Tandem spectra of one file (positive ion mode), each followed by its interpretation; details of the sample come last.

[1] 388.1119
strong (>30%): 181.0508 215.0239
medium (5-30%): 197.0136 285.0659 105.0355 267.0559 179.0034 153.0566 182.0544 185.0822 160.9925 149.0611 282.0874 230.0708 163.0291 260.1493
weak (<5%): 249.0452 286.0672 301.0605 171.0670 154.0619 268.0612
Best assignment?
No confident formula. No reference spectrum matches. RT = 3.7 min

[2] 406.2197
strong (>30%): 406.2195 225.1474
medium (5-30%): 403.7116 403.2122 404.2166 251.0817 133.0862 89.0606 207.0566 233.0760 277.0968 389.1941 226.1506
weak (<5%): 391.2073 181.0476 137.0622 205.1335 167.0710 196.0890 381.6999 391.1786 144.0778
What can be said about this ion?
Neutral losses: NH3 to 389.1941. Low-mass fragments fit 89.0606 C4H9O2+. No confident formula. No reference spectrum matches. RT = 3.7 min

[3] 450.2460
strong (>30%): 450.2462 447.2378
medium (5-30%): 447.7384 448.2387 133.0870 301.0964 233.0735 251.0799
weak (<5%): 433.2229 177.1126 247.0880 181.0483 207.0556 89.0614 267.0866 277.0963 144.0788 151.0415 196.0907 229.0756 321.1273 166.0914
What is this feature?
Neutral losses: NH3 to 433.2229. Low-mass fragments fit 89.0614 C4H9O2+. No confident formula. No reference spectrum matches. RT = 3.8 min

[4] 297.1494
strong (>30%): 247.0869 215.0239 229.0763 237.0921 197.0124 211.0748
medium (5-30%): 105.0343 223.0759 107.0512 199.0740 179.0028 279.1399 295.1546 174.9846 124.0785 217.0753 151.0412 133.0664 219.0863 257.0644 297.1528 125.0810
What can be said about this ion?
The ion is C19H21O3+. A better scan would help confirm this. Much of the strong signal is not assigned to this ion. RT = 3.8 min

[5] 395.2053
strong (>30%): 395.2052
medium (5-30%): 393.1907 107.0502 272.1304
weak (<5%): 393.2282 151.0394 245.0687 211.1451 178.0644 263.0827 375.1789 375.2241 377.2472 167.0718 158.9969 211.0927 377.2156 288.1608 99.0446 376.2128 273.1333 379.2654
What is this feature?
The ion is C19H32NaO7+. Another ion of the same compound would help confirm this. RT = 3.6 min

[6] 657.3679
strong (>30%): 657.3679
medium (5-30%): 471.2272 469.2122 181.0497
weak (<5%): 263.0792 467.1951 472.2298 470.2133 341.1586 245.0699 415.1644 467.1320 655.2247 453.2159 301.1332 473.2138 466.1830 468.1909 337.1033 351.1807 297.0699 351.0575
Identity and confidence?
Ion formula probably C28H58NaO15+. Another ion of the same compound would help confirm this. RT = 3.5 min

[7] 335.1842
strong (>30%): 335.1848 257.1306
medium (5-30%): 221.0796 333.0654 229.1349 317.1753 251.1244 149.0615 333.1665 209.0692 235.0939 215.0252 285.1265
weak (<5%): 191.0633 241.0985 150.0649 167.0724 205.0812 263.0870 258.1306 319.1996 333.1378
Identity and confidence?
Ion formula probably C17H28NaO5+. This spectrum alone may not be enough to confirm it. RT = 3.8 min

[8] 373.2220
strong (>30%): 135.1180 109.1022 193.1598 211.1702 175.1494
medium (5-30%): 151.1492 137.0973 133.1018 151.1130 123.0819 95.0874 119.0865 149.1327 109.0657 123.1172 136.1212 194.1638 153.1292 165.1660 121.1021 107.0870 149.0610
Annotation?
C19H33O7+; most likely C19H32O7 as [M+H]+. No structure assigned. Class: Fatty Acyls. A better scan would help confirm this. Confidence 0.91. RT = 3.6 min.
Candidates for C19H32O7 [M+H]+, with the chance of each: CC1=CC(=O)CC(C)(C)C1CCC(C)OC1OC(CO)C(O)C(O)C1O: 0.11 | something else: 0.89
Assigned peaks: 211.1702 C13H23O2+ loss of C6H10O5 | 193.1598 C13H21O+ loss of C6H12O6 | 175.1494 C13H19+ loss of C6H14O7 | 153.1292 C10H17O+ | 151.1492 C11H19+ | 151.1130 C10H15O+ | 149.1327 C11H17+ | 149.0610 C9H9O2+ | 137.0973 C9H13O+ | 135.1180 C10H15+ | 133.1018 C10H13+ | 123.1172 C9H15+ | 123.0819 C8H11O+ | 121.1021 C9H13+ | 119.0865 C9H11+ | 109.1022 C8H13+ | 109.0657 C7H9O+ | 107.0870 C8H11+ | 95.0874 C7H11+

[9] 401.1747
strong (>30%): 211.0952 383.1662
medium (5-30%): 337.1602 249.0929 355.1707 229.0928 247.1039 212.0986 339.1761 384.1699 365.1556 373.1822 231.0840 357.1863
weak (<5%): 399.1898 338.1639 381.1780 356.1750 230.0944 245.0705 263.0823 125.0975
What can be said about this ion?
Neutral losses: H2O to 383.1662, CH2O2 to 355.1707, CH2O2 + H2O to 337.1602. Ranked ion formulas (unconfirmed): C18H29N2O6S+, score 0.26. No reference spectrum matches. RT = 3.5 min

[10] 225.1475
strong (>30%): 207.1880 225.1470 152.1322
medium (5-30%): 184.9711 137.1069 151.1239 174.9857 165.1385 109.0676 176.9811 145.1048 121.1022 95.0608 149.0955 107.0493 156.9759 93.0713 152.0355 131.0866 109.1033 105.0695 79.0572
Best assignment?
Ion formula probably C13H21O3+. A better scan would help confirm this. Much of the strong signal is not assigned to this ion. RT = 3.6 min

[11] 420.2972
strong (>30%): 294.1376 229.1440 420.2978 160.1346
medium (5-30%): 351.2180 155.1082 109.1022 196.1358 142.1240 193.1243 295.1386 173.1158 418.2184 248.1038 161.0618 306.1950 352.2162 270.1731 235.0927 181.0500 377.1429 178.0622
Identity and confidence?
Low-mass fragments fit 109.1022 C8H13+. No confident formula. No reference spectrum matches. RT = 3.9 min

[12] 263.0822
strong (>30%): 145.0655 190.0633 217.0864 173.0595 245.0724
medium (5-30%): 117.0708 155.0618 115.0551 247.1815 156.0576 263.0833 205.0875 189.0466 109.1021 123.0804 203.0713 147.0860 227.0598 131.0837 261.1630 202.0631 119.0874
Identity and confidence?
Neutral losses: H2O to 245.0724, 2 H2O to 227.0598. Ranked ion formulas (unconfirmed): C16H11N2O2+, score 0.83; C14H16O3P+, score 0.17. If right, neutral C16H10N2O2, [M+H]+. Assuming C16H11N2O2+: fragments: 245.0724 C16H9N2O+, 202.0631 C15H8N+, 190.0633 C14H8N+, 155.0618 C10H7N2+, 115.0551 C9H7+. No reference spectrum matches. RT = 3.5 min

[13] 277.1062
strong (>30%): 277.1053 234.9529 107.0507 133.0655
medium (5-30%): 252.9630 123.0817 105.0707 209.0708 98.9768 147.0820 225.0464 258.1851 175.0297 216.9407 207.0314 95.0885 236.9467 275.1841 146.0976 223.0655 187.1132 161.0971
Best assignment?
Likely inorganic or metal-containing ion. A better scan would help confirm this. Confidence 0.74. RT = 3.9 min

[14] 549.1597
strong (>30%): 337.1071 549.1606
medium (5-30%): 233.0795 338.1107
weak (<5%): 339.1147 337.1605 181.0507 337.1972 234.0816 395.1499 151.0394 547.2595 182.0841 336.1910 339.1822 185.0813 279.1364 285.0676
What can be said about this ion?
Tentatively COc1cc(C(=O)OCC2OC(Oc3cc(OC)c(OC)c(OC)c3)C(O)C(O)C2O)cc(OC)c1O or a related isomer (C24H30O13, [M+Na]+). Class: Tannins. Another ion of the same compound would help confirm this. Confidence 0.52. RT = 3.7 min

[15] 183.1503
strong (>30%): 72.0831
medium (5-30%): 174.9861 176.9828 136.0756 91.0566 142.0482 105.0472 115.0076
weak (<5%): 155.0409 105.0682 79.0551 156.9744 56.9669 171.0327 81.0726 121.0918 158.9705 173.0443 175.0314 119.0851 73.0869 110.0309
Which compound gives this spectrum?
Ion formula probably C10H19N2O+. A better scan would help confirm this. Much of the strong signal is not assigned to this ion. RT = 3.6 min

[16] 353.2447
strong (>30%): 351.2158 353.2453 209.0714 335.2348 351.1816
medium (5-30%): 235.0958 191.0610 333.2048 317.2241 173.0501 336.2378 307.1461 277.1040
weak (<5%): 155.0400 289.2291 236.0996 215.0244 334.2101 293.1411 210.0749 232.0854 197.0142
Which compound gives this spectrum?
Ion formula probably C19H33N2O4+. A better scan would help confirm this. Much of the strong signal is not assigned to this ion. RT = 3.8 min

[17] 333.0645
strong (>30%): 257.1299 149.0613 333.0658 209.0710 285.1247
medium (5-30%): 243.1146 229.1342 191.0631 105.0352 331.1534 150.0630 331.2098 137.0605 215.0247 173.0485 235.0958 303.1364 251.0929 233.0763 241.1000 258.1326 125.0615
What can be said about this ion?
Ion formula probably C12H14N4NaO4S+. A better scan would help confirm this. RT = 3.8 min

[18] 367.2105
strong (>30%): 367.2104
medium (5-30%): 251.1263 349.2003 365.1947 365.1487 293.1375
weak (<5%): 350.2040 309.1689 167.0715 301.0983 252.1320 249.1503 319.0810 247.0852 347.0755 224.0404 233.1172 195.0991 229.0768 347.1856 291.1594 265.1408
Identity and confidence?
C18H32NaO6+; most likely C18H32O6 as [M+Na]+. No structure assigned. A better scan would help confirm this. Confidence 0.76. RT = 3.8 min.
Assigned peaks: 367.2104 C18H32NaO6+ (precursor) | 349.2003 C18H30NaO5+ loss of H2O | 293.1375 C14H22NaO5+ loss of C4H10O | 251.1263 C12H20NaO4+ loss of C6H12O2 | 249.1503 C15H21O3+ loss of C3H11NaO3 | 233.1172 C12H18NaO3+ loss of C6H14O3 | 195.0991 C9H16NaO3+ loss of C9H16O3 | 167.0715 C9H11O3+

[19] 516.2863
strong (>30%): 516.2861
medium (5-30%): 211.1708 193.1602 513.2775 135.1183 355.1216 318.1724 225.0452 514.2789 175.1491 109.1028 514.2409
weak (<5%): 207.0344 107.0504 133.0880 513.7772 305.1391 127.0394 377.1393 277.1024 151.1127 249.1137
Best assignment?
Low-mass fragments fit 135.1183 C10H15+, 109.1028 C8H13+. No confident formula. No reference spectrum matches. RT = 3.9 min

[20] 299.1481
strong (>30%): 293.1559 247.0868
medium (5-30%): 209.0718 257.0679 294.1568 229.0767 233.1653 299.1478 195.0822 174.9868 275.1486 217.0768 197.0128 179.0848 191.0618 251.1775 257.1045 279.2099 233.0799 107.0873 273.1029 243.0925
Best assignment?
Low-mass fragments fit 107.0873 C8H11+. No confident formula. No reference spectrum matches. RT = 3.8 min

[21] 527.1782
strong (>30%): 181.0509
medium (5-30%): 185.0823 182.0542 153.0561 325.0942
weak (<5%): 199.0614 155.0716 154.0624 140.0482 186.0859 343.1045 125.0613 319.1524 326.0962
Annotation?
Tentatively COc1cc(C(=O)OCC2OC(Oc3cc(OC)c(OC)c(OC)c3)C(O)C(O)C2O)cc(OC)c1O or a related isomer (C24H30O13, [M+H]+). Class: Tannins. Confidence 0.53. RT = 3.7 min.
Candidates for C24H30O13 [M+H]+, with the chance of each: COc1cc(C(=O)OCC2OC(Oc3cc(OC)c(OC)c(OC)c3)C(O)C(O)C2O)cc(OC)c1O: 0.12 | COc1cc(OC)c(OC2OC(COC(=O)c3cc(OC)c(O)c(OC)c3)C(O)C(O)C2O)c(OC)c1 (in silico): 0.04 | something else: 0.84
Assigned peaks: 325.0942 C15H17O8+ | 199.0614 C9H11O5+ | 185.0823 C9H13O4+ | 181.0509 C9H9O4+ | 155.0716 C8H11O3+ | 153.0561 C8H9O3+

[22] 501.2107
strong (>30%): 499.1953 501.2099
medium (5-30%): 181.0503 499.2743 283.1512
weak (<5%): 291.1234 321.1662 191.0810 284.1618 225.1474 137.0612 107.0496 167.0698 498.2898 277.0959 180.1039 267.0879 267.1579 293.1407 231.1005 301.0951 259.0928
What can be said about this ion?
Ion formula probably C25H34NaO9+. A better scan would help confirm this. RT = 3.6 min

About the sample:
Organism or sample type: Homo sapiens
Acquired on: impact
Method: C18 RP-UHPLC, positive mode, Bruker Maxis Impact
Material: Urine
Title: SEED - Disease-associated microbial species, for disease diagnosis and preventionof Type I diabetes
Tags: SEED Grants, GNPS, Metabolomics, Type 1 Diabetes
